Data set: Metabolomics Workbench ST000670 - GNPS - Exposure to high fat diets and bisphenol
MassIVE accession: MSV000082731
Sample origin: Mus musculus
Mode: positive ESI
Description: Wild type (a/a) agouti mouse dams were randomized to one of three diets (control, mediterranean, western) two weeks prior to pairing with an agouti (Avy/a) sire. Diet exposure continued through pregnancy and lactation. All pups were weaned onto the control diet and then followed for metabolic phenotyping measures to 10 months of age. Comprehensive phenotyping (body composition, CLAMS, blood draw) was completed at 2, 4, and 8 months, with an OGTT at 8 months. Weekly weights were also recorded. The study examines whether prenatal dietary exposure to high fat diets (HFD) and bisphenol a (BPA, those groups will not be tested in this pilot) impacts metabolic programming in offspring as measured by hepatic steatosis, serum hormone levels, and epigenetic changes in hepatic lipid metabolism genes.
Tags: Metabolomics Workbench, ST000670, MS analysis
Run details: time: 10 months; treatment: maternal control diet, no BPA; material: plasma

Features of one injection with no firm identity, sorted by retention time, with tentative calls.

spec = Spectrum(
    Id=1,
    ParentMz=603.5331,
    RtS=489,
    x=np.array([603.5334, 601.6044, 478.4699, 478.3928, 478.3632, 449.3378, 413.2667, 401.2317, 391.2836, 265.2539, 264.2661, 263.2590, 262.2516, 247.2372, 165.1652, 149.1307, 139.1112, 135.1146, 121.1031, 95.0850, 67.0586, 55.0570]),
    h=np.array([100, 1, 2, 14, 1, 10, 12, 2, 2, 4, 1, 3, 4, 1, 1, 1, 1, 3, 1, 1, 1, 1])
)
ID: Tentative composition C39H71O4+.

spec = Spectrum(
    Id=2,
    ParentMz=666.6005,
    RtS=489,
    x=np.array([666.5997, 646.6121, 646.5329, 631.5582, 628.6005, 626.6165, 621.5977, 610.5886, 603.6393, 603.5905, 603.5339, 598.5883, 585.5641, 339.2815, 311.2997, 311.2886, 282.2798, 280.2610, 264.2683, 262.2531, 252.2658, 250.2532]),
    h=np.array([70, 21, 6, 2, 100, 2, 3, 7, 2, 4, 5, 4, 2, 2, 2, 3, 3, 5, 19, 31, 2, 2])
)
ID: Tentative composition C41H80NO5+.

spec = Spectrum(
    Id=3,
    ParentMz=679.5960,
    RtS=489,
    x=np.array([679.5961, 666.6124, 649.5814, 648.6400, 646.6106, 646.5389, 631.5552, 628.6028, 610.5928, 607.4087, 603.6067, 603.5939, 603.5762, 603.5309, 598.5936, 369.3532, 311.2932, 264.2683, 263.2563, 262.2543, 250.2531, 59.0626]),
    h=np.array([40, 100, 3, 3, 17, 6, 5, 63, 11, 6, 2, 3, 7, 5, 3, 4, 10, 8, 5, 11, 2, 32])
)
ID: Reads as inorganic or metal-containing ion. A better scan would help confirm this. Confidence 0.78.

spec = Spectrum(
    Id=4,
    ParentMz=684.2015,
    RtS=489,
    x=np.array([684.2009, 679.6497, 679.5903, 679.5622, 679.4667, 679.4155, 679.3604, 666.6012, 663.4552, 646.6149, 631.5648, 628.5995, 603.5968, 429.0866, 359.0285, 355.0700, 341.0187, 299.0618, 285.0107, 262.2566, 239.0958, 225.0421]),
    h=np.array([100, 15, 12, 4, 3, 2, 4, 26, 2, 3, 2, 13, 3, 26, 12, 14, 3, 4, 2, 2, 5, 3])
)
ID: Reads as siloxane background ion. A better scan would help confirm this. Confidence 0.93.

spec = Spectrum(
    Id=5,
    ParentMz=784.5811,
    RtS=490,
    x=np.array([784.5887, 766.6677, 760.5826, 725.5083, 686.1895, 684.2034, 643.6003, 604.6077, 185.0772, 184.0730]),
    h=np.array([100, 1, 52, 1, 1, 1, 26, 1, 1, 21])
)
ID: Tentative composition C44H83NO8P+.

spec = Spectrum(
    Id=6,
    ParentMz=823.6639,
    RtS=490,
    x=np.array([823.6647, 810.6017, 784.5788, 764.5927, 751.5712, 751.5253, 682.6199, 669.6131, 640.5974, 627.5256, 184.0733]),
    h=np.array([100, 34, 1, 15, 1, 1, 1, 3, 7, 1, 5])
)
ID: Composition C46H93N2NaO6P+; not identified further.

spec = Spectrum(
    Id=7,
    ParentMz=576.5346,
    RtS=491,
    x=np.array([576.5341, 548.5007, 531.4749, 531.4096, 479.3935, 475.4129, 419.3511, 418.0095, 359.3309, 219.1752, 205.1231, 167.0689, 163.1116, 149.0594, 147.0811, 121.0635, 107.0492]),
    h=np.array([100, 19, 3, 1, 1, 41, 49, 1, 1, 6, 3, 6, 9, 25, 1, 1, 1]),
    assignment=["C37H70NO3+ precursor", "C35H66NO3+ loss of C2H4", "C35H63O3+ loss of C2H7N", "", "", "C31H55O3+ loss of C6H15N", "C27H47O3+ loss of C10H23N", "", "", "C15H23O+", "C13H17O2+", "", "C11H15O+", "C9H9O2+", "", "", ""]
)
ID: Tentative composition C37H70NO3+. Confidence 0.80.

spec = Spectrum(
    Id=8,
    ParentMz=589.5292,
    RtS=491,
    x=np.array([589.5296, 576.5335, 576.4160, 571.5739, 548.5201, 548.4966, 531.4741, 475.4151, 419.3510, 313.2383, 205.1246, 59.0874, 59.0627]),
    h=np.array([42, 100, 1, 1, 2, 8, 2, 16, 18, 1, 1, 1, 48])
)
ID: Composition C37H69N2O3+; not identified further. This ion alone may not settle the call. Some main peaks are unassigned, so the spectrum may be mixed.

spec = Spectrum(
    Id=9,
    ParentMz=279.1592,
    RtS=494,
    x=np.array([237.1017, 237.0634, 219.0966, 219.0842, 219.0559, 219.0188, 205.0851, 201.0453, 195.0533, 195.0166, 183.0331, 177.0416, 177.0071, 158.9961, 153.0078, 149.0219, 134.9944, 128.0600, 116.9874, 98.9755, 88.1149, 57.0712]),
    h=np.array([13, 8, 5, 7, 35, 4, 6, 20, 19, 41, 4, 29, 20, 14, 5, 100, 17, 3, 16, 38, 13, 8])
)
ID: Composition C16H23O4+; not identified further. May be an in-source fragment. Some main peaks are unassigned, so the spectrum may be mixed.

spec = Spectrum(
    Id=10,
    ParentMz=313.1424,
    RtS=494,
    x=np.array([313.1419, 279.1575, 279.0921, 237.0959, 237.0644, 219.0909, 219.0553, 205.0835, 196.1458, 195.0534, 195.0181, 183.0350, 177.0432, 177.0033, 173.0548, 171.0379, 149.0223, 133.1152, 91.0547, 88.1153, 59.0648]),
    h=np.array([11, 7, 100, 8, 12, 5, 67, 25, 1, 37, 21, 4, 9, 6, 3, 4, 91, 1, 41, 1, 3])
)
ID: Tentative composition C19H21O4+. Some main peaks are unassigned, so the spectrum may be mixed.

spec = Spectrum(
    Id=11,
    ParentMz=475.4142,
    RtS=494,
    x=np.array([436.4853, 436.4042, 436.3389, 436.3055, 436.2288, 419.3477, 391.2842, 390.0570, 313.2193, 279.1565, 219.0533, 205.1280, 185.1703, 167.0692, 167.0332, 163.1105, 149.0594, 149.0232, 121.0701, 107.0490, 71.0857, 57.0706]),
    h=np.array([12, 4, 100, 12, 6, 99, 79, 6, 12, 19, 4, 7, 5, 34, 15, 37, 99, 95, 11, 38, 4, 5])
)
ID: Tentative composition C31H55O3+. A better scan would help confirm this. Some main peaks are unassigned, so the spectrum may be mixed.

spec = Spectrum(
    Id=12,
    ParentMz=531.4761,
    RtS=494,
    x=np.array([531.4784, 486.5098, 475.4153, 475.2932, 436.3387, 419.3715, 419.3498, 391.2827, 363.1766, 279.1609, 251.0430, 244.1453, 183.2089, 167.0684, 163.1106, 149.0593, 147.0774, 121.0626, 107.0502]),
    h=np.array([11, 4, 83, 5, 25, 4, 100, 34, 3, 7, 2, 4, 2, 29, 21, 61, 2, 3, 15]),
    assignment=["C35H63O3+ precursor", "", "C31H55O3+ loss of C4H8", "", "", "", "C27H47O3+ loss of C8H16", "", "", "", "", "", "", "", "", "C9H9O2+", "", "", ""]
)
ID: [M+H]+ of C35H62O3; probably Irganox 1076, CCCCCCCCCCCCCCCCCCOC(=O)CCc1cc(C(C)(C)C)c(O)c(C(C)(C)C)c1 or a near isomer. Likely class: Fatty Acyls. A better scan would help confirm this. Confidence 0.77.
Chance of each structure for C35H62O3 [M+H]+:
- Irganox 1076, CCCCCCCCCCCCCCCCCCOC(=O)CCc1cc(C(C)(C)C)c(O)c(C(C)(C)C)c1: 34%
- octadecyl 3-(2,3-ditert-butyl-4-hydroxyphenyl)propanoate, CCCCCCCCCCCCCCCCCCOC(=O)CCc1ccc(O)c(C(C)(C)C)c1C(C)(C)C: 4%
- octadecyl 3-(2,6-ditert-butyl-4-hydroxyphenyl)propanoate, CCCCCCCCCCCCCCCCCCOC(=O)CCc1c(C(C)(C)C)cc(O)cc1C(C)(C)C: 4%
- other: 58%

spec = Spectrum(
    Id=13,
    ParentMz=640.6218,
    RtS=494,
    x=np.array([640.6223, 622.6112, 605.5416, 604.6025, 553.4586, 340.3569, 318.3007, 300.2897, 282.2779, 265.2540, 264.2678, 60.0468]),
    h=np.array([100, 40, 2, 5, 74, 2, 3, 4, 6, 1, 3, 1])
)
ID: Composition C40H82NO4+; not identified further.

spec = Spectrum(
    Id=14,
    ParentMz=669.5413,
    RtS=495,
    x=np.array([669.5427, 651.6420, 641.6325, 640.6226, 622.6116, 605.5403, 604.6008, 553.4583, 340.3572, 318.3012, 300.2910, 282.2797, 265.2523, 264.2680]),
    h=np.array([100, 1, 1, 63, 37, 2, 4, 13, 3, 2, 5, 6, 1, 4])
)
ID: Composition C41H74NaO5+; not identified further. This ion alone may not settle the call.

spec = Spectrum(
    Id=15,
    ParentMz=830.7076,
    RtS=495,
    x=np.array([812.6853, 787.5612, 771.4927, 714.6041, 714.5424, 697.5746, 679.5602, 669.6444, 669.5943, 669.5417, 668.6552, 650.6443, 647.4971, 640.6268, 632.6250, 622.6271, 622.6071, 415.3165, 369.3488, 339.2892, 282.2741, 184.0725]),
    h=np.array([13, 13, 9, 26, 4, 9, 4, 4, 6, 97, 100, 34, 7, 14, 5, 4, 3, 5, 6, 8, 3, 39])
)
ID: Neutral losses: C6H10O5 to 668.6552, C6H12O6 to 650.6443.

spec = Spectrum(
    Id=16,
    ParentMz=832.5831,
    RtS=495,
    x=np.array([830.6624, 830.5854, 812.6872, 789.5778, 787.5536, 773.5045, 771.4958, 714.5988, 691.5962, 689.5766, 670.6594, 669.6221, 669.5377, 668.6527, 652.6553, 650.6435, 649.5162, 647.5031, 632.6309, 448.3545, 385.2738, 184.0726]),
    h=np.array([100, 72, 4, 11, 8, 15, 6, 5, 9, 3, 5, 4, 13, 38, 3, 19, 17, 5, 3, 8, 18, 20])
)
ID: Tentative composition C48H83NO8P+.

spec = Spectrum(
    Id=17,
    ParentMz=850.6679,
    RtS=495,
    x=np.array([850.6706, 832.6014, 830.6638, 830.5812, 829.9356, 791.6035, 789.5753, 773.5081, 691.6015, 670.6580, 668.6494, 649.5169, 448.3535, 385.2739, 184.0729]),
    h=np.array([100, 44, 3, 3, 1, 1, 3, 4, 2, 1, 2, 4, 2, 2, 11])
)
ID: Tentative composition C50H93NO7P+. A better scan would help confirm this.

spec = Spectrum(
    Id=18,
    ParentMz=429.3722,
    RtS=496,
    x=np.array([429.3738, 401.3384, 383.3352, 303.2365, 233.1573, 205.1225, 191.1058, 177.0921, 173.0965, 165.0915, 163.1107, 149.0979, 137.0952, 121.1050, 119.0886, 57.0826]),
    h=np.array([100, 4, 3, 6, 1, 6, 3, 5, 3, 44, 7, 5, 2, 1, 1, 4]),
    assignment=["C29H49O2+ precursor", "", "", "", "", "C13H17O2+", "C12H15O2+", "", "C12H13O+", "C10H13O2+", "", "", "", "", "", ""]
)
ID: Tentative composition C29H49O2+. A better scan would help confirm this. Confidence 0.80.

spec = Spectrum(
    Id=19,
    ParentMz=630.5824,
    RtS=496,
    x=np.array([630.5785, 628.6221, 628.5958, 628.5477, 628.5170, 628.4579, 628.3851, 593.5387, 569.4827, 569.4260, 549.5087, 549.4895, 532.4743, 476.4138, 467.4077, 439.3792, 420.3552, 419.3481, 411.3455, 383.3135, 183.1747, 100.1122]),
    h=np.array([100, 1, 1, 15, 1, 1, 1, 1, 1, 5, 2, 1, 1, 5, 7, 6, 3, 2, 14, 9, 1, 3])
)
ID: Tentative composition C39H77NNaO3+. A better scan would help confirm this.

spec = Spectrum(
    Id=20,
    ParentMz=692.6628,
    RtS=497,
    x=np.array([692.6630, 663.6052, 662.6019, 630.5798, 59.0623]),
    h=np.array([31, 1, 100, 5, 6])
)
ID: Reads as inorganic or metal-containing ion. Confidence 0.65.

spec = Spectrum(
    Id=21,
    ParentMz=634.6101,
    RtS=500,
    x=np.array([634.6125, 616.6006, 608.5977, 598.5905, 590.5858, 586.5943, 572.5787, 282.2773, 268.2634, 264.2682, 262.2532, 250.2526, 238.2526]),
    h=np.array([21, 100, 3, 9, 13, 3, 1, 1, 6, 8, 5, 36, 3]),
    assignment=["C41H80NO3+ precursor", "C41H78NO2+ loss of H2O", "", "C41H76NO+ loss of 2 H2O", "C39H76NO2+ loss of C2H4O", "", "", "", "C17H34NO+", "C18H34N+", "C18H32N+", "C17H32N+", ""]
)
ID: Likely formula C41H79NO3 ([M+H]+, ion C41H80NO3+). Likely class: Sphingolipids. Confidence 0.99.

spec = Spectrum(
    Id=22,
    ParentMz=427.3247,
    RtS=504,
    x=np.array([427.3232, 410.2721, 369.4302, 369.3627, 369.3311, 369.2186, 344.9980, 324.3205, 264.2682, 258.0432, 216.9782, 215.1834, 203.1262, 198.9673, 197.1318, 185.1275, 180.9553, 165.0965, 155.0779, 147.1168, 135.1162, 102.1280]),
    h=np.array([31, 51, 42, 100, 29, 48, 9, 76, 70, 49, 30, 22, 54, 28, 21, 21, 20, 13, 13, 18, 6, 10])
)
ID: By mass alone: 147.1168 C11H15+, 135.1162 C10H15+, 102.1280 C6H16N+.
